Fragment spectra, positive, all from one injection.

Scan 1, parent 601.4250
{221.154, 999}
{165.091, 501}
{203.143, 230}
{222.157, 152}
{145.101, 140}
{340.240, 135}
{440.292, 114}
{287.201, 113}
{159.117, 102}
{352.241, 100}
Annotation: Ion formula probably C40H57O4+. Observed at 547 s.
Peaks: 145.101 C11H13+; 159.117 C12H15+; 165.091 C10H13O2+; 203.143 C14H19O+; 221.154 C14H21O2+; 287.201 C19H27O2+; 340.240 C23H32O2+•; 352.241 C24H32O2+•; 440.292 C28H40O4+•

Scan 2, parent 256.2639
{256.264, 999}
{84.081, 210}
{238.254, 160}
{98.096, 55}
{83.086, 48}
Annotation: Ion C16H34NO+, likely [M+H]+ of C16H33NO; structure open. Observed at 557 s.
Peaks: 83.086 C6H11+; 84.081 C5H10N+; 98.096 C6H12N+; 238.254 C16H32N+; 256.264 precursor

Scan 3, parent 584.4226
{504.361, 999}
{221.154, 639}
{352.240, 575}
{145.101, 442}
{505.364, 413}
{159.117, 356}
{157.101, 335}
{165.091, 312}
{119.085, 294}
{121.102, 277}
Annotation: Low-mass fragments fit 159.117 C12H15+, 157.101 C12H13+, 145.101 C11H13+, 121.102 C9H13+. Observed at 564 s.

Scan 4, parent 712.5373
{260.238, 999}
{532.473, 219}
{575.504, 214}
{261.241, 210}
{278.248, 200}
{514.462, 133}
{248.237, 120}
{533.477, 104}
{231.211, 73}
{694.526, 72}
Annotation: Tentatively the lipid HexCer 34:3;O3 (C40H73NO9, [M+H]+). Observed at 575 s.
Peaks: 231.211 C17H27+; 248.237 C17H30N+; 260.238 C18H30N+; 278.248 C18H32NO+; 514.462 C34H60NO2+; 532.473 C34H62NO3+; 575.504 C37H67O4+; 694.526 C40H72NO8+

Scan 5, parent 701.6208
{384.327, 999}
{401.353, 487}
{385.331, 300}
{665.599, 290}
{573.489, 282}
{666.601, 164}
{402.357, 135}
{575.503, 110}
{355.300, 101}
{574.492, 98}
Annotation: Ion formula probably C44H81N2O4+. Observed at 577 s.
Peaks: 355.300 C25H39O+; 384.327 C26H42NO+; 401.353 C26H45N2O+; 573.489 C37H65O4+; 575.503 C37H67O4+; 665.599 C44H77N2O2+
Candidates for C44H80N2O4 [M+H]+, with the chance of each: CCCCCCC(O)CCCCCCCCCCC(=O)NCc1cccc(CNC(=O)CCCCCCCCCCC(O)CCCCCC)c1 (0.28); CCCCCCC(O)CCCCCCCCCCC(=O)NCc1ccc(CNC(=O)CCCCCCCCCCC(O)CCCCCC)cc1 (0.17); CCCCCCCC(O)CCCCCCCCCC(=O)NCc1cccc(CNC(=O)CCCCCCCCCC(O)CCCCCCC)c1 (0.03); not listed (0.52)

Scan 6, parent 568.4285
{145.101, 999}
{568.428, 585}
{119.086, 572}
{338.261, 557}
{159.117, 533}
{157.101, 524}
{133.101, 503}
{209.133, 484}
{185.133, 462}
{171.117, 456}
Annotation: Low-mass fragments fit 171.117 C13H15+, 159.117 C12H15+, 157.101 C12H13+, 145.101 C11H13+, 133.101 C10H13+, 119.086 C9H11+. Ranked ion formulas (unconfirmed): C36H59NO2P+ (score 0.15, explains 96%). Observed at 580 s.

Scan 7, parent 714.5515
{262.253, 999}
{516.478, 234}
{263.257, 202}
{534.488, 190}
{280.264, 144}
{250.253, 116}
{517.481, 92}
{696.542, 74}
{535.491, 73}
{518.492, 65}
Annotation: Tentatively the lipid HexCer 34:2;O3 (C40H75NO9, [M+H]+). Observed at 596 s.
Peaks: 250.253 C17H32N+; 262.253 C18H32N+; 280.264 C18H34NO+; 516.478 C34H62NO2+; 534.488 C34H64NO3+; 696.542 C40H74NO8+

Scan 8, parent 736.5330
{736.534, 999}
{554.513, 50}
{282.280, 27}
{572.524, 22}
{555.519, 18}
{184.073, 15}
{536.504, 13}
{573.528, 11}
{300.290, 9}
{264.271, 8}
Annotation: Ion formula probably C40H75NNaO9+. A better scan would help confirm this. Observed at 599 s.

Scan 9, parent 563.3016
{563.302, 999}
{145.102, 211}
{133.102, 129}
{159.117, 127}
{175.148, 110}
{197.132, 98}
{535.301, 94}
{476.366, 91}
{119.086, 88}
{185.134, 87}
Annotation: Low-mass fragments fit 159.117 C12H15+, 145.102 C11H13+, 119.086 C9H11+. Observed at 600 s.

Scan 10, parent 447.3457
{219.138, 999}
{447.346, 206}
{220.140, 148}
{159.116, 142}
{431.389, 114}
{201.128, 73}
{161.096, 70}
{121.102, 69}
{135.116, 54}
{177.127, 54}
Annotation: Ion formula probably C28H47O4+. Observed at 604 s.
Peaks: 121.102 C9H13+; 159.116 C12H15+; 161.096 C11H13O+; 201.128 C14H17O+; 219.138 C14H19O2+; 447.346 precursor

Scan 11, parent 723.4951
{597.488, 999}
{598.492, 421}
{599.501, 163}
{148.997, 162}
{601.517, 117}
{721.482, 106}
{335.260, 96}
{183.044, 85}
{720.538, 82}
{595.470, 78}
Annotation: Ion formula probably C39H73NaO8P+. Another ion of the same compound would help confirm this. Observed at 608 s.
Peaks: 148.997 C2H7NaO4P+; 183.044 C12H7O2+; 599.501 C37H68NaO4+; 601.517 C37H70NaO4+

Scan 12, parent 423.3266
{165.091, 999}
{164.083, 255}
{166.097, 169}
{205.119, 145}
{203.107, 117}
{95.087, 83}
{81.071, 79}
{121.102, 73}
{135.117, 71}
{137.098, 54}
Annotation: Ion formula probably C29H43O2+. Class: Prenol lipids. Observed at 609 s.
Peaks: 121.102 C9H13+; 135.117 C10H15+; 164.083 C10H12O2+•; 165.091 C10H13O2+; 203.107 C13H15O2+
Candidates, with the chance of each: Vatiquinone, CC(C)=CCCC(C)=CCCC(C)=CCCC(C)(O)CCC1=C(C)C(=O)C(C)=C(C)C1=O as [M+H-H2O]+ (0.07); CC(C=CC1C(C)CCCC1(C)C)=CC=CC1(C)CCc2c(C)c(O)c(C)c(C)c2O1 as [M+H]+ (0.06); CC(C)=CCCC(C)=CCCC(C)=CC=CC1(C)CCc2c(C)c(O)c(C)c(C)c2O1 as [M+H]+ (in silico) (0.04); not listed (0.83)

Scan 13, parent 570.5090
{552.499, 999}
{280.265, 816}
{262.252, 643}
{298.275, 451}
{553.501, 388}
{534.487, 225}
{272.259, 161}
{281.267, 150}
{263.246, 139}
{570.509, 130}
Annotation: Ion C34H68NO5+, likely [M+H]+ of C34H67NO5; structure open. Observed at 620 s.
Peaks: 272.259 C16H34NO2+; 280.265 C18H34NO+; 298.275 C18H36NO2+; 534.487 C34H64NO3+; 552.499 C34H66NO4+; 570.509 precursor

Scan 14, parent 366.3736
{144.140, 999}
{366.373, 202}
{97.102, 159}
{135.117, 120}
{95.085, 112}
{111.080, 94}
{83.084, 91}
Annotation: Ion formula probably C24H48NO+. A better scan would help confirm this. Much of the strong signal is not assigned to this ion. Observed at 621 s.

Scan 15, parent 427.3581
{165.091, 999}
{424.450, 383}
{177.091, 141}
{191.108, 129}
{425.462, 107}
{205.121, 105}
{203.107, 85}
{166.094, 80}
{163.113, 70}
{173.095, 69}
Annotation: Ion C29H47O2+, likely [M+H]+ of C29H46O2; structure open. A better scan would help confirm this. Observed at 621 s.
Peaks: 165.091 C10H13O2+; 177.091 C11H13O2+; 191.108 C12H15O2+; 203.107 C13H15O2+
Candidates for C29H46O2 [M+H]+, with the chance of each: CC(C)=CCCC(C)=CCCC(C)CCCC1(C)CCc2c(C)c(O)c(C)c(C)c2O1 (0.30); CC(C)=CCCC(C)=CCCC(C)=CCCC(C)CCc1c(C)c(O)c(C)c(C)c1O (0.05); not listed (0.65)

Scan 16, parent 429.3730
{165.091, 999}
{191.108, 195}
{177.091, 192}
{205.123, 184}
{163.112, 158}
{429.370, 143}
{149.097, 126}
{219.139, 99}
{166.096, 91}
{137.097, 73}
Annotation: Ion C29H49O2+, likely [M+H]+ of C29H48O2; structure open. Observed at 635 s.
Peaks: 137.097 C9H13O+; 149.097 C10H13O+; 163.112 C11H15O+; 165.091 C10H13O2+; 177.091 C11H13O2+; 191.108 C12H15O2+; 205.123 C13H17O2+; 219.139 C14H19O2+; 429.370 precursor
Candidates for C29H48O2 [M+H]+, with the chance of each: C=C(C)CCCC(C)CCCC(C)CCCC1(C)CCc2c(C)c(O)c(C)c(C)c2O1 (0.30); C=C(C)C(CCC(C)CCCC(C)C)CCC1(C)CCc2c(C)c(O)c(C)c(C)c2O1 (0.03); not listed (0.67)

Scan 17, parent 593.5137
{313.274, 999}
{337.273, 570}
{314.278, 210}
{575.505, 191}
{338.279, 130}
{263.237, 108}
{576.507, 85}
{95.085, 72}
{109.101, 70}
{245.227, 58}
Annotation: Ion formula probably C37H69O5+. Observed at 637 s.
Peaks: 95.085 C7H11+; 109.101 C8H13+; 245.227 C18H29+; 263.237 C18H31O+; 313.274 C19H37O3+; 337.273 C21H37O3+; 575.505 C37H67O4+

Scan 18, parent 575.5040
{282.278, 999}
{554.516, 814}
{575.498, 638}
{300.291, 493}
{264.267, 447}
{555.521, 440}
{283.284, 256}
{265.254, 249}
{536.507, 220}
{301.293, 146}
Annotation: Unknown. Observed at 637 s.

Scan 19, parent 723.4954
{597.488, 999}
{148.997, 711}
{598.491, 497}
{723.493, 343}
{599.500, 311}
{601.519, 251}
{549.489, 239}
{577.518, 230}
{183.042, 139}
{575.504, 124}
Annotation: Ion C41H72O8P+, likely [M+H]+ of C41H71O8P; structure open. A better scan would help confirm this. Observed at 644 s.
Peaks: 183.042 C5H12O5P+; 549.489 C35H65O4+; 575.504 C37H67O4+; 577.518 C37H69O4+; 601.519 C39H69O4+; 723.493 precursor
Candidates for C41H71O8P [M+H]+, with the chance of each: CCC=CCC=CCC=CCCCCCCCC(=O)OC(COC(=O)CCCCCCCC=CCC=CCCCCC)COP(=O)(O)OCC (0.39); CCC=CCC=CCC=CCCCCCCCCCC(=O)OC(COC(=O)CCCCCCCC=CCC=CCCC)COP(=O)(O)OCC (0.04); not listed (0.57)

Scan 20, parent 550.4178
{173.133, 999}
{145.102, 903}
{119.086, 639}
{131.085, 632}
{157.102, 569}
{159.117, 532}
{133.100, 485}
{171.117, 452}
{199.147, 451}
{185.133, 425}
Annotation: Low-mass fragments fit 173.133 C13H17+, 171.117 C13H15+, 159.117 C12H15+, 157.102 C12H13+, 131.085 C10H11+, 119.086 C9H11+. Observed at 647 s.

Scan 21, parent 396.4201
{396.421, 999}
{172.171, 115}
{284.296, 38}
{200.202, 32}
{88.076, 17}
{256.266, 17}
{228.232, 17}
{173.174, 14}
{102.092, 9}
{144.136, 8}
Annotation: Ion formula C26H54NO+; adduct and structure open. Observed at 652 s.

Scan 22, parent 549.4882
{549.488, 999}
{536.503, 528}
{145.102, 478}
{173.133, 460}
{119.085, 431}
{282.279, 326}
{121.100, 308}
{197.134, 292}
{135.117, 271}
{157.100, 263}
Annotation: Ion formula C35H65O4+; adduct and structure open. A better scan would help confirm this. Observed at 654 s.

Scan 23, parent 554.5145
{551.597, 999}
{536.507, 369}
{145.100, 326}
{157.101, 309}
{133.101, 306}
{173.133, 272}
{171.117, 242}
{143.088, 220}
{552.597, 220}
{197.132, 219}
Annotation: Ion formula probably C34H68NO4+. Observed at 656 s.
Peaks: 133.101 C10H13+; 145.100 C11H13+; 157.101 C12H13+; 171.117 C13H15+; 173.133 C13H17+; 197.132 C15H17+; 536.507 C34H66NO3+

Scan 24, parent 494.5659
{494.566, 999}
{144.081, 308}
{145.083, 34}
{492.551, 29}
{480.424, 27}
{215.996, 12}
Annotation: Ion formula C34H72N+; adduct and structure open. Observed at 657 s.

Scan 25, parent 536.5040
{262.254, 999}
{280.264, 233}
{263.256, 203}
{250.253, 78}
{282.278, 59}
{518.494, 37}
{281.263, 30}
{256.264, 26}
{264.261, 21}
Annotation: Tentatively the lipid Cer 34:2;O2 (C34H65NO3, [M+H]+). Observed at 663 s.
Peaks: 250.253 C17H32N+; 262.254 C18H32N+; 280.264 C18H34NO+

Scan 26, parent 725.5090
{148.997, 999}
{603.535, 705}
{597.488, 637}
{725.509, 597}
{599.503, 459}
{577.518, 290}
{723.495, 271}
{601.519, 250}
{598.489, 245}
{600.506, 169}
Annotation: Ion formula probably C41H74O8P+. A better scan would help confirm this. Observed at 664 s.
Peaks: 577.518 C37H69O4+; 599.503 C39H67O4+; 601.519 C39H69O4+; 603.535 C39H71O4+; 725.509 precursor
Candidates for C41H73O8P [M+H]+, with the chance of each: CCCCCC=CCC=CCCCCCCCC(=O)OCC(COP(=O)(O)OCC)OC(=O)CCCCCCCC=CCC=CCCCCC (0.29); CCC=CCC=CCC=CCCCCCCCCCC(=O)OC(COC(=O)CCCCCCCC=CCCCCCC)COP(=O)(O)OCC (0.05); not listed (0.66)

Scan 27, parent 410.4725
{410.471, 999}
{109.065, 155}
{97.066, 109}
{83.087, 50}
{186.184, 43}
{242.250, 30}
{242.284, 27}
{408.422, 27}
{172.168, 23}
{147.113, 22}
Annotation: Ion formula probably C28H60N+. A better scan would help confirm this. Observed at 668 s.

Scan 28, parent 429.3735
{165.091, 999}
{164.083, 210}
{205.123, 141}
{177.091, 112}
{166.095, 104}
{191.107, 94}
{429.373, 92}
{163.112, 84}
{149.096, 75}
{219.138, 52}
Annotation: Ion C29H49O2+, likely [M+H]+ of C29H48O2; structure open. Observed at 670 s.
Peaks: 149.096 C10H13O+; 163.112 C11H15O+; 164.083 C10H12O2+•; 165.091 C10H13O2+; 177.091 C11H13O2+; 191.107 C12H15O2+; 205.123 C13H17O2+; 219.138 C14H19O2+; 429.373 precursor
Candidates for C29H48O2 [M+H]+, with the chance of each: C=C(C)CCCC(C)CCCC(C)CCCC1(C)CCc2c(C)c(O)c(C)c(C)c2O1 (0.30); C=C(C)C(CCC(C)CCCC(C)C)CCC1(C)CCc2c(C)c(O)c(C)c(C)c2O1 (0.03); not listed (0.67)

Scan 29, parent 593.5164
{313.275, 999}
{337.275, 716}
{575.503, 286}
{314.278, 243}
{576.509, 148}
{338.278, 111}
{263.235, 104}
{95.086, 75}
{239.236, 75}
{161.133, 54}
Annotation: Ion formula probably C37H69O5+. Observed at 671 s.
Peaks: 95.086 C7H11+; 161.133 C12H17+; 239.236 C16H31O+; 313.275 C19H37O3+; 337.275 C21H37O3+; 575.503 C37H67O4+

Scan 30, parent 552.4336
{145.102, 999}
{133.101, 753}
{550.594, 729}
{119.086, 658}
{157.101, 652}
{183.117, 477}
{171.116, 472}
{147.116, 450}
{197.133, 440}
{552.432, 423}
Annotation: Low-mass fragments fit 145.102 C11H13+, 133.101 C10H13+, 119.086 C9H11+. Observed at 671 s.

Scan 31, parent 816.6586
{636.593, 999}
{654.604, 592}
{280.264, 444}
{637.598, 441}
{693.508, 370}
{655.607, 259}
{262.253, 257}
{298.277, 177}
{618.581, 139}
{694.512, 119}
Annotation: Tentatively the lipid HexCer 40:1;O4 (C46H89NO10, [M+H]+). Observed at 682 s.
Peaks: 262.253 C18H32N+; 280.264 C18H34NO+; 618.581 C40H76NO3+; 636.593 C40H78NO4+; 654.604 C40H80NO5+

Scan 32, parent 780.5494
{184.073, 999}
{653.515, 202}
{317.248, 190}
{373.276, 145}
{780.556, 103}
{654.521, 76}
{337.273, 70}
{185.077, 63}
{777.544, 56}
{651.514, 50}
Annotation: Ion formula probably C42H80NNaO8P+. Another ion of the same compound would help confirm this. Observed at 683 s.
Peaks: 317.248 C21H33O2+; 337.273 C21H37O3+; 373.276 C24H37O3+; 651.514 C39H72O5P+; 780.556 precursor

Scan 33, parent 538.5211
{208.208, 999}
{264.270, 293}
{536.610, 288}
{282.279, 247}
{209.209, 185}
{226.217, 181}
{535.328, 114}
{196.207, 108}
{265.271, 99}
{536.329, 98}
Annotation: Ion formula probably C34H68NO3+. A better scan would help confirm this. Observed at 685 s.

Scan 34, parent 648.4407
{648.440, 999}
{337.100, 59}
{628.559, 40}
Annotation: Ion formula probably C39H63NNaO3S+. A better scan would help confirm this. Observed at 691 s.

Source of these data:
Source given for the study: food metagenome
Mass spectrometer: maXis
Extract: ethanol
Method: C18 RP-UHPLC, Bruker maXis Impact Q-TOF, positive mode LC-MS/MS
Material: food and beverage
Data set: Global Foodomics dataset 3500
MassIVE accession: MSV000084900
